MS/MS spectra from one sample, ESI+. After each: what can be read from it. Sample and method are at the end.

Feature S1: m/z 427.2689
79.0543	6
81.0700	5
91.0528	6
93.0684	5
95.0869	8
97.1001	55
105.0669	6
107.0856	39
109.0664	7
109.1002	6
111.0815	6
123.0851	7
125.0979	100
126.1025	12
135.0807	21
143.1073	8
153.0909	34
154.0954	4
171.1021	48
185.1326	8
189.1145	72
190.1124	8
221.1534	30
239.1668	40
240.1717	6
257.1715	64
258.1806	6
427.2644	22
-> Small ions: 111.0815 C7H11O+, 107.0856 C8H11+, 97.1001 C7H13+, 95.0869 C7H11+. RT = 357 s

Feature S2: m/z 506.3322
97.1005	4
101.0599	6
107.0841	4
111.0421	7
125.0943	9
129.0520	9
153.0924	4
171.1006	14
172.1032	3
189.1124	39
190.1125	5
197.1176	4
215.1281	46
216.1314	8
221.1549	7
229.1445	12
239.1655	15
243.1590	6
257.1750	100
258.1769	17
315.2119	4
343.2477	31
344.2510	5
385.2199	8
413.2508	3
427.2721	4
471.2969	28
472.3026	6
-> Ion C25H48NO9+, likely [M+NH4]+ of C25H44O9; structure open. Confidence 0.84. RT = 361 s.
Annotated peaks: 97.1005 C7H13+ | 101.0599 C5H9O2+ | 107.0841 C8H11+ | 111.0421 C6H7O2+ | 125.0943 C8H13O+ | 171.1006 C9H15O3+ | 189.1124 C9H17O4+ | 197.1176 C11H17O3+ | 215.1281 C11H19O4+ | 221.1549 C14H21O2+ | 243.1590 C13H23O4+ | 257.1750 C14H25O4+ | 343.2477 C19H35O5+ | 427.2721 C23H39O7+ | 471.2969 C25H43O8+

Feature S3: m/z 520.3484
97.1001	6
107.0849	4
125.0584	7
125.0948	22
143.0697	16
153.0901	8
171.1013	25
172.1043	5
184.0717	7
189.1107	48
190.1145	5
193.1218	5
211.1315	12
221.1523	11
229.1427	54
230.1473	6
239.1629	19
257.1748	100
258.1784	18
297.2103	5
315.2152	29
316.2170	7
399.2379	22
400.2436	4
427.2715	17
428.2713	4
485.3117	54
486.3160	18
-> Tentative composition C26H50NO9+. Confidence 0.54. RT = 370 s.
Annotated peaks: 97.1001 C7H13+ | 107.0849 C8H11+ | 125.0584 C7H9O2+ | 125.0948 C8H13O+ | 143.0697 C7H11O3+ | 153.0901 C9H13O2+ | 171.1013 C9H15O3+ | 189.1107 C9H17O4+ | 193.1218 C12H17O2+ | 211.1315 C12H19O3+ | 221.1523 C14H21O2+ | 229.1427 C12H21O4+ | 239.1629 C14H23O3+ | 257.1748 C14H25O4+ | 315.2152 C17H31O5+ | 427.2715 C23H39O7+ | 485.3117 C26H45O8+

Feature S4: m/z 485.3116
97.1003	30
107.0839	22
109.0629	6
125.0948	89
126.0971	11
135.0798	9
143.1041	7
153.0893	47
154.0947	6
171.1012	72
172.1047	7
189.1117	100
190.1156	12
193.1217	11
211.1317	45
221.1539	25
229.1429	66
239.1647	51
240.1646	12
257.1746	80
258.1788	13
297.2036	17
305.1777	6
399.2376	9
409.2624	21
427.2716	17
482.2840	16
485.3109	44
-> Tentative composition C26H45O8+. Confidence 0.70. RT = 371 s.
Annotated peaks: 97.1003 C7H13+ | 107.0839 C8H11+ | 109.0629 C7H9O+ | 125.0948 C8H13O+ | 135.0798 C9H11O+ | 143.1041 C8H15O2+ | 153.0893 C9H13O2+ | 171.1012 C9H15O3+ | 189.1117 C9H17O4+ | 193.1217 C12H17O2+ | 211.1317 C12H19O3+ | 221.1539 C14H21O2+ | 229.1429 C12H21O4+ | 239.1647 C14H23O3+ | 257.1746 C14H25O4+ | 297.2036 C17H29O4+ | 399.2376 C21H35O7+ | 427.2716 C23H39O7+ | 485.3109 C26H45O8+ (precursor)

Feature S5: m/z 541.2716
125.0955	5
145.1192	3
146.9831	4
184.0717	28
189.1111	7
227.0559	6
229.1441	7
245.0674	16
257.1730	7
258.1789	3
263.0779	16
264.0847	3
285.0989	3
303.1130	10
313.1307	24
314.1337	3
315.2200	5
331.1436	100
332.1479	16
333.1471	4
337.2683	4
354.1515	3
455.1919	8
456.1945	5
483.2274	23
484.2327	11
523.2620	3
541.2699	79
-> Ranked ion formulas (unconfirmed): C21H41N4O12+ (97% of fragment height); C33H37N2O5+ (94% of fragment height). RT = 373 s

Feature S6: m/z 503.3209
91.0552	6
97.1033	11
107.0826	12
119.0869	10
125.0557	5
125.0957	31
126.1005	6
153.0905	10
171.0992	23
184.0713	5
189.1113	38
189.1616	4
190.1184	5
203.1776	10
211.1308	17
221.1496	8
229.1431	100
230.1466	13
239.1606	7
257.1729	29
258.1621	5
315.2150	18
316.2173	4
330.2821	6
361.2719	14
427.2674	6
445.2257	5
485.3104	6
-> Ion C26H47O9+, likely [M+H]+ of C26H46O9; structure open. Confidence 0.75. RT = 375 s.
Annotated peaks: 91.0552 C7H7+ | 125.0957 C8H13O+ | 153.0905 C9H13O2+ | 171.0992 C9H15O3+ | 189.1113 C9H17O4+ | 189.1616 C14H21+ | 203.1776 C15H23+ | 211.1308 C12H19O3+ | 229.1431 C12H21O4+ | 239.1606 C14H23O3+ | 257.1729 C14H25O4+ | 315.2150 C17H31O5+ | 361.2719 C23H37O3+ | 427.2674 C23H39O7+ | 485.3104 C26H45O8+

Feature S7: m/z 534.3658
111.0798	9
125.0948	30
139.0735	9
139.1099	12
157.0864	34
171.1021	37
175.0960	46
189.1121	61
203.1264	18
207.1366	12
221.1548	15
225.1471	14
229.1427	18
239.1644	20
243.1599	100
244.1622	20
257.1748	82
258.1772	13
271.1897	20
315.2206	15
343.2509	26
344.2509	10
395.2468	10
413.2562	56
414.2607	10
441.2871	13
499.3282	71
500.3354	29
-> Tentative composition C27H52NO9+. Confidence 0.90. RT = 386 s.
Annotated peaks: 111.0798 C7H11O+ | 125.0948 C8H13O+ | 139.0735 C8H11O2+ | 139.1099 C9H15O+ | 157.0864 C8H13O3+ | 171.1021 C9H15O3+ | 175.0960 C8H15O4+ | 189.1121 C9H17O4+ | 203.1264 C10H19O4+ | 207.1366 C13H19O2+ | 221.1548 C14H21O2+ | 225.1471 C13H21O3+ | 229.1427 C12H21O4+ | 239.1644 C14H23O3+ | 243.1599 C13H23O4+ | 257.1748 C14H25O4+ | 271.1897 C15H27O4+ | 441.2871 C24H41O7+ | 499.3282 C27H47O8+

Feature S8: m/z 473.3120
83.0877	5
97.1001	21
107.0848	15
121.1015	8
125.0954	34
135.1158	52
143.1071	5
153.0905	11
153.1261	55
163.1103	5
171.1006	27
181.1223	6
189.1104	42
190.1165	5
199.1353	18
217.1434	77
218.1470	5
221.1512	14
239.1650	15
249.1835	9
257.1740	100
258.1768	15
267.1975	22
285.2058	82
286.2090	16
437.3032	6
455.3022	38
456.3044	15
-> Mass differences fit H2O to 455.3022. Small ions: 121.1015 C9H13+, 97.1001 C7H13+. Ranked ion formulas (unconfirmed): C26H41N4O4+ (96% of fragment height); C24H42N4NaO4+ (100% of fragment height). RT = 387 s

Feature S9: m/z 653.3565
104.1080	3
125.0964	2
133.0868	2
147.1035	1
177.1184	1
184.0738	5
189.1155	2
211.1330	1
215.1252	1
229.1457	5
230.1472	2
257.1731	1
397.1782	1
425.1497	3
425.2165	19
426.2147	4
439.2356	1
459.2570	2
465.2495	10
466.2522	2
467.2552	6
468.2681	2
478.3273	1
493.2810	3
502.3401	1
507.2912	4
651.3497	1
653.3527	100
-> Mass differences fit C6H10O4 to 507.2912. Small ions: 104.1080 C5H14NO+. RT = 392 s

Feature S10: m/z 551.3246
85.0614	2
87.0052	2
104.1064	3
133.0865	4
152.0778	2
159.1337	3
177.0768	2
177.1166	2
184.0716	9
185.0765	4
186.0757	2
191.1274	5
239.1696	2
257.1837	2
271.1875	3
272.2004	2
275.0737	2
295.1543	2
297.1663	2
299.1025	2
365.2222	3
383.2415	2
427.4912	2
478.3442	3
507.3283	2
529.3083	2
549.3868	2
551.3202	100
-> Mass differences fit CO2 to 507.3283. Small ions: 104.1064 C5H14NO+. Possible markers: 104.1064 (choline). RT = 392 s

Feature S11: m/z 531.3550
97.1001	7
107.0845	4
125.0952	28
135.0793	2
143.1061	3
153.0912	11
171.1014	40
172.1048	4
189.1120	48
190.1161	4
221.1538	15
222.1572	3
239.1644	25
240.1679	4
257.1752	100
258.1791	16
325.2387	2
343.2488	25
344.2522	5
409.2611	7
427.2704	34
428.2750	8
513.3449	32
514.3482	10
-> Tentative composition C28H51O9+. Confidence 0.56. RT = 397 s.
Ranked candidates for C28H50O9 [M+H]+: CC(C)(CO)COC(=O)CCCCCCCC(=O)OCC(C)(C)COC(=O)CCCCCCCC(=O)O (in silico), p=0.10 | other, p=0.90
Annotated peaks: 97.1001 C7H13+ | 125.0952 C8H13O+ | 153.0912 C9H13O2+ | 171.1014 C9H15O3+ | 189.1120 C9H17O4+ | 221.1538 C14H21O2+ | 239.1644 C14H23O3+ | 257.1752 C14H25O4+ | 343.2488 C19H35O5+ | 427.2704 C23H39O7+ | 513.3449 C28H49O8+

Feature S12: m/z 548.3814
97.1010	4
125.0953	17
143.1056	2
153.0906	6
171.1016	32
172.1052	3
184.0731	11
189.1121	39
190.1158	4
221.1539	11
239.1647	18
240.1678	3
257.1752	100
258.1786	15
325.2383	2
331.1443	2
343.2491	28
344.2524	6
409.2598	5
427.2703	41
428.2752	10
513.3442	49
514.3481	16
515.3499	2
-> Ion C28H54NO9+, likely [M+NH4]+ of C28H50O9; structure open. Confidence 0.74. RT = 398 s.
Annotated peaks: 97.1010 C7H13+ | 125.0953 C8H13O+ | 153.0906 C9H13O2+ | 171.1016 C9H15O3+ | 189.1121 C9H17O4+ | 221.1539 C14H21O2+ | 239.1647 C14H23O3+ | 257.1752 C14H25O4+ | 343.2491 C19H35O5+ | 513.3442 C28H49O8+

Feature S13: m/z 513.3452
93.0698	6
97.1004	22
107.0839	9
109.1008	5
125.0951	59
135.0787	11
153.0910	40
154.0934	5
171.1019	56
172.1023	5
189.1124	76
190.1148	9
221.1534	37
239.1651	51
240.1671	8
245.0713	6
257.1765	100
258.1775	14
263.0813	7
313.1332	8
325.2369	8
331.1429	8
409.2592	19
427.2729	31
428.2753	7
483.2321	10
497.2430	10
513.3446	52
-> Tentative composition C28H49O8+. Confidence 0.90. RT = 399 s.
Annotated peaks: 93.0698 C7H9+ | 97.1004 C7H13+ | 107.0839 C8H11+ | 109.1008 C8H13+ | 125.0951 C8H13O+ | 135.0787 C9H11O+ | 153.0910 C9H13O2+ | 171.1019 C9H15O3+ | 189.1124 C9H17O4+ | 221.1534 C14H21O2+ | 239.1651 C14H23O3+ | 257.1765 C14H25O4+ | 325.2369 C19H33O4+ | 409.2592 C23H37O6+ | 513.3446 C28H49O8+ (precursor)

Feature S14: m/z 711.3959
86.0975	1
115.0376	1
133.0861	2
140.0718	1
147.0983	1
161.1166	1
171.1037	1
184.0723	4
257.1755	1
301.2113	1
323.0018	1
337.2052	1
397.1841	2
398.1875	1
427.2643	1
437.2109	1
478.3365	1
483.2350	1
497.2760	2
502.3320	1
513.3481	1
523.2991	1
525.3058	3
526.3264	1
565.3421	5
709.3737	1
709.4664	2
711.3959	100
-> Small ions: 140.0718 C7H10NO2+, 86.0975 C5H12N+. RT = 407 s

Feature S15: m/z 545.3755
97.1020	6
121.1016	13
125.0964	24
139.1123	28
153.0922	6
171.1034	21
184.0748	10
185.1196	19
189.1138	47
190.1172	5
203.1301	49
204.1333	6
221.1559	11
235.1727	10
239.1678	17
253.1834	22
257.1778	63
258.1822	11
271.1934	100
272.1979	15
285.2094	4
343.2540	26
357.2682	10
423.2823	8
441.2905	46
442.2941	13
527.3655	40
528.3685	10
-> Mass differences fit H2O to 527.3655. Small ions: 121.1016 C9H13+, 97.1020 C7H13+. Ranked ion formulas (unconfirmed): C32H53N2O3S+ (100% of fragment height). RT = 412 s

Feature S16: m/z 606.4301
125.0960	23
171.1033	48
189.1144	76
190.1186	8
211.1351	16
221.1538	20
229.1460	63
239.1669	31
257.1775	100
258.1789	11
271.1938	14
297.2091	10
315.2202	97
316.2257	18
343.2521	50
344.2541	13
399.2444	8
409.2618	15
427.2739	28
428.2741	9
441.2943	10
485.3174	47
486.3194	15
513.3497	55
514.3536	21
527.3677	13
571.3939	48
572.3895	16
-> Mass differences fit H2O + NH3 to 571.3939. RT = 412 s

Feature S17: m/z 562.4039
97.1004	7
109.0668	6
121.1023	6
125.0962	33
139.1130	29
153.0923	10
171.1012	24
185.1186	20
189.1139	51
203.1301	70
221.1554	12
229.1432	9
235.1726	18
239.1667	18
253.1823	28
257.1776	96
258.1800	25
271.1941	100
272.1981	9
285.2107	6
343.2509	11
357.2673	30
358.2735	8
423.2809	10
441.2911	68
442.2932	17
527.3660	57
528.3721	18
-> Mass differences fit H2O + NH3 to 527.3660. Small ions: 139.1130 C9H15O+, 121.1023 C9H13+, 97.1004 C7H13+. RT = 414 s

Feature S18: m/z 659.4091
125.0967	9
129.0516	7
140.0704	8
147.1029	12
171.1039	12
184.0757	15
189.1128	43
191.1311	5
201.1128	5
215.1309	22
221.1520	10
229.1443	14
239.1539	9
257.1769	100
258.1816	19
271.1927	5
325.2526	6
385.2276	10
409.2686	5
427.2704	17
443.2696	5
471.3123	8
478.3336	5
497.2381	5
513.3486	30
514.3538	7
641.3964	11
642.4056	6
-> Mass differences fit H2O to 641.3964, C6H10O4 to 513.3486. Ranked ion formulas (unconfirmed): C40H55N2O6+ (97% of fragment height). RT = 415 s

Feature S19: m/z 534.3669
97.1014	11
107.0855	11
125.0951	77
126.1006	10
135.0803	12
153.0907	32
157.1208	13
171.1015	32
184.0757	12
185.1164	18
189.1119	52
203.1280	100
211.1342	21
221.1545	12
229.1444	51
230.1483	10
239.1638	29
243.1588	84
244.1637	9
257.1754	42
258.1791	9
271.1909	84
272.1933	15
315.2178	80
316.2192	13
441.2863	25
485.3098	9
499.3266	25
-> Tentative composition C27H52NO9+. Confidence 0.85. RT = 417 s.
Annotated peaks: 97.1014 C7H13+ | 107.0855 C8H11+ | 125.0951 C8H13O+ | 135.0803 C9H11O+ | 153.0907 C9H13O2+ | 157.1208 C9H17O2+ | 171.1015 C9H15O3+ | 185.1164 C10H17O3+ | 189.1119 C9H17O4+ | 203.1280 C10H19O4+ | 221.1545 C14H21O2+ | 229.1444 C12H21O4+ | 239.1638 C14H23O3+ | 243.1588 C13H23O4+ | 257.1754 C14H25O4+ | 271.1909 C15H27O4+ | 315.2178 C17H31O5+ | 441.2863 C24H41O7+ | 485.3098 C26H45O8+ | 499.3266 C27H47O8+

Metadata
Organism or sample type: Homo sapiens
Mass spectrometer: maXis
Material: plasma
Dataset: S aureus infection biomarkers
